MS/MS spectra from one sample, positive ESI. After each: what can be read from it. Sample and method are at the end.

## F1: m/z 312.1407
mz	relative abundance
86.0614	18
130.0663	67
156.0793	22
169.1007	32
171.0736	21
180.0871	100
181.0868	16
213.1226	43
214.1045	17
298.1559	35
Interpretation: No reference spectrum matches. Formula: undetermined. Low-mass fragments fit 130.0663 C9H8N+, 86.0614 C4H8NO+. Commonly read as 130.0663 (indole methylene), though other structures fit. It comes off at 1.8 min.

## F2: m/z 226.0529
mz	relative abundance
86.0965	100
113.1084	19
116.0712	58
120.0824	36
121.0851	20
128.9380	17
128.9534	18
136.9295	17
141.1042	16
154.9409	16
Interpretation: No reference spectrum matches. Formula: undetermined. It comes off at 2.0 min.

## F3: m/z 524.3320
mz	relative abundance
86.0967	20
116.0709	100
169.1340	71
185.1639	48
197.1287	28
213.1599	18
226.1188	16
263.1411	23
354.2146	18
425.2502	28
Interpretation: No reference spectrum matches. Formula: undetermined. Low-mass fragments fit 116.0709 C5H10NO2+, 86.0967 C5H12N+. Commonly read as 86.0967 (leucine or isoleucine immonium), though other structures fit. It comes off at 2.5 min.

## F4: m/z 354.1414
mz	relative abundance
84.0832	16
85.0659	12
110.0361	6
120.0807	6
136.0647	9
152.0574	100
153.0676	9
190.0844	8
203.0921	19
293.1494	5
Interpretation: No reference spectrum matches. Formula: undetermined. Low-mass fragments fit 120.0807 C8H10N+, 85.0659 C5H9O+. It comes off at 2.6 min.

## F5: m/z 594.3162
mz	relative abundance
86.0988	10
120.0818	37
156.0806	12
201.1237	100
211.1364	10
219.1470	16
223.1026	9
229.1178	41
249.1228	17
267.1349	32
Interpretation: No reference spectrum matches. Formula: undetermined. Low-mass fragments fit 156.0806 C11H10N+, 120.0818 C8H10N+. Commonly read as 120.0818 (phenylalanine immonium), though other structures fit. It comes off at 2.7 min.

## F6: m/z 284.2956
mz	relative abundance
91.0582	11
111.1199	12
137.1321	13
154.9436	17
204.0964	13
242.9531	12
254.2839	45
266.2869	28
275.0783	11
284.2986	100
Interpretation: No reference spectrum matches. Formula: undetermined. Neutral losses: H2O to 266.2869. It comes off at 5.4 min.

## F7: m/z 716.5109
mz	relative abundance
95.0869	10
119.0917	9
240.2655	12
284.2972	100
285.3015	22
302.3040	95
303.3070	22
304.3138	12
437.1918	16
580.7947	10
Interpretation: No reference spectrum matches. Formula: undetermined. Low-mass fragments fit 95.0869 C7H11+. It comes off at 5.5 min.

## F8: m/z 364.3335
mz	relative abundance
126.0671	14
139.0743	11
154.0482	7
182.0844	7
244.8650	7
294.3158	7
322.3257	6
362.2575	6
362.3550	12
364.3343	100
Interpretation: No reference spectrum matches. Formula: undetermined. It comes off at 6.5 min.

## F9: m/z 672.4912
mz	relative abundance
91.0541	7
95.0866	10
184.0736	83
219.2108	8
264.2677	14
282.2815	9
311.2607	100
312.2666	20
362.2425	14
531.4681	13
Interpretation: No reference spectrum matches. Formula: undetermined. Low-mass fragments fit 95.0866 C7H11+, 91.0541 C7H7+. It comes off at 6.5 min.

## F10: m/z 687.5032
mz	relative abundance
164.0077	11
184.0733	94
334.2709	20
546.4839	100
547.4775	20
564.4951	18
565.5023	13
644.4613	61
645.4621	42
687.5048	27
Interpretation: Tentative composition C37H72N2O7P+. This scan alone may not settle the call. It comes off at 6.6 min.
Annotated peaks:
m/z 687.5048 C37H72N2O7P+ precursor
m/z 645.4621 C34H66N2O7P+ loss of C3H6
m/z 184.0733 C5H15NO4P+

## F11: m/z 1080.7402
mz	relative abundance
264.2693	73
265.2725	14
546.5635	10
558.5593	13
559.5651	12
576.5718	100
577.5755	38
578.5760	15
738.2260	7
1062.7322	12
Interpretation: Ion C56H106NO18+, likely [M+H]+ of C56H105NO18; structure open. Much of the strong signal is not assigned to this ion. It comes off at 6.8 min.

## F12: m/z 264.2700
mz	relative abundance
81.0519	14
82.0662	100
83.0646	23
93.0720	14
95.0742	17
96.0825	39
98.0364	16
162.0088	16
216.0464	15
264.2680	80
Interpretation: Tentative composition C18H34N+. Possibly formed in the source. Much of the strong signal is not assigned to this ion. It comes off at 6.9 min.

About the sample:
Species: Bacteroides cellulosilyticus
Acquired on: maXis
Study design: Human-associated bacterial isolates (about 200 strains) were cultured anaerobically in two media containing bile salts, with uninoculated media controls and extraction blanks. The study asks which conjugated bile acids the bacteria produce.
Run details: method: polar C18 reverse phase, positive ESI, maXis Q-ToF; time: 72 h anaerobic incubation; medium: fecal culture medium with bile salts; extract: methanol; material: bacterial culture; strain: Bacteroides cellulosilyticus CL02T12C19
Data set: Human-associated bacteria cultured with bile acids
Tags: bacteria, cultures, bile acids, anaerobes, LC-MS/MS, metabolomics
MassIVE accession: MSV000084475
